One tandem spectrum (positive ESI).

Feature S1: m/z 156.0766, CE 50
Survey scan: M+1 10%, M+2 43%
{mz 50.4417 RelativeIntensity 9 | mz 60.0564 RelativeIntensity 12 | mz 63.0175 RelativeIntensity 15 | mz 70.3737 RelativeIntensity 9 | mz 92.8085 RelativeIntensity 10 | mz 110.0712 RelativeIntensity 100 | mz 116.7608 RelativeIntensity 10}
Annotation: Losses from the precursor: CH2O2 to 110.0712. Ion C6H10N3O2+, likely [M+H]+ of C6H9N3O2; structure open. Confidence 0.98. tR 19.0 min.
Candidates for C6H9N3O2 [M+H]+, with the chance of each: 0.36 2-(2-amino-1H-imidazol-5-yl)propanoic acid, CC(C(=O)O)c1cnc(N)[nH]1 | 0.13 histidine, NC(Cc1c[nH]cn1)C(=O)O | 0.03 Cc1[nH]c(N)nc1CC(=O)O (in silico) | 0.48 not listed

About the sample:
Instrument: Thermo Orbitrap Exploris 240
Run type: pooled QC
Sample metadata: material: Bacterial cells
Project: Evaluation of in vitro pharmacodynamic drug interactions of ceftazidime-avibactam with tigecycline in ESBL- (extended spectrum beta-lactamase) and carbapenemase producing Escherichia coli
